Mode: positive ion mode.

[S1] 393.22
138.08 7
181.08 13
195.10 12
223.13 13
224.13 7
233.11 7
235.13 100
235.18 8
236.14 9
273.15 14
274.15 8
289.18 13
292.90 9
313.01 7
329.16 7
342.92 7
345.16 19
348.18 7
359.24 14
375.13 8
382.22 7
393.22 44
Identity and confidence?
Best ion formula, uncertain: C20H34NaO6+. Retention time: 5.1 min.

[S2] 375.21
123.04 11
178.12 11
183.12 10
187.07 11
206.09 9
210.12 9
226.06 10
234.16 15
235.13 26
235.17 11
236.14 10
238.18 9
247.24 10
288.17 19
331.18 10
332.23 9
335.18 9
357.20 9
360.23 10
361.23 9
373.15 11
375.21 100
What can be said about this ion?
Best ion formula, uncertain: C20H32NaO5+. A better scan would help confirm this. Retention time: 5.2 min.

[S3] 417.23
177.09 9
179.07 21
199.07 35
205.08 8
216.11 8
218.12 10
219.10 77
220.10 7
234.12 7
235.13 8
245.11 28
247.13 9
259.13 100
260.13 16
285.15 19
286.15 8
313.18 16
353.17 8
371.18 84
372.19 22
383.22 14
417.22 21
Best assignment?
Best ion formula, uncertain: C22H34NaO6+. A better scan would help confirm this. Retention time: 5.5 min.

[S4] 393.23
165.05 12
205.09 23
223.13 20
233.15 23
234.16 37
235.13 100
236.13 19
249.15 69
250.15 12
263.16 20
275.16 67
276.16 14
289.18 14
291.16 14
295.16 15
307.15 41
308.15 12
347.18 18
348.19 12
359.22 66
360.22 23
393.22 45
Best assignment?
Best ion formula, uncertain: C20H34NaO6+. A better scan would help confirm this. Retention time: 5.7 min.

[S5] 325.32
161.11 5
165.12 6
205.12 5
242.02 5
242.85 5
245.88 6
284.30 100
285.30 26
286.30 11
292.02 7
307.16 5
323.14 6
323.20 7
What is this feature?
Best ion formula, uncertain: C20H41N2O+. A better scan would help confirm this. Retention time: 10.4 min.

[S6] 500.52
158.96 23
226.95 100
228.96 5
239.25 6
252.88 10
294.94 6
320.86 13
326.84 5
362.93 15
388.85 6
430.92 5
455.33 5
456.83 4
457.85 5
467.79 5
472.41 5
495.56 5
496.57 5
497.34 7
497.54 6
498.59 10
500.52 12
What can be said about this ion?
Reads as inorganic or metal-containing ion. Retention time: 10.9 min.

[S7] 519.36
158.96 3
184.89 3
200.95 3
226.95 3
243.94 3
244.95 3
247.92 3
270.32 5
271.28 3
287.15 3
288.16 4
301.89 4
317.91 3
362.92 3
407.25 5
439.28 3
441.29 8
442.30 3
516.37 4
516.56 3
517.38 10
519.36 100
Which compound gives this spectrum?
Best ion formula, uncertain: C29H52NaO6+. A better scan would help confirm this. Retention time: 11.0 min.

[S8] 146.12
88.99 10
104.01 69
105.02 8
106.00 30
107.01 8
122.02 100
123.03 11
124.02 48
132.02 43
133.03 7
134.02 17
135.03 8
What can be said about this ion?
Best ion formula, uncertain: C7H16NO2+. Retention time: 11.3 min.

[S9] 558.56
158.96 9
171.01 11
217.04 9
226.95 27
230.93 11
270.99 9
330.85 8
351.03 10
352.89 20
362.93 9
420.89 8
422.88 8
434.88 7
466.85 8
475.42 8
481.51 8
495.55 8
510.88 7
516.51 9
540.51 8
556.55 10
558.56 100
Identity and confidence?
Best ion formula, uncertain: C36H73NNaO+. This ion alone may not settle the call. Retention time: 12.2 min.

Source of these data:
Source: Cyanobacteria
MS platform: maXis
Study design: A library of chromatographic fractions from cyanobacteria collections was profiled by LC-MS/MS for molecular networking and natural product discovery. Runs are plate-well fractions plus DMSO and solvent blanks; no treatment comparison is designed.
Preparation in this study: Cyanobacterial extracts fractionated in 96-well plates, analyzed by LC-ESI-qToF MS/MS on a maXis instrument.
Method: LC-ESI-qToF MS/MS, maXis
Dataset: Cyanobacteria
Accession: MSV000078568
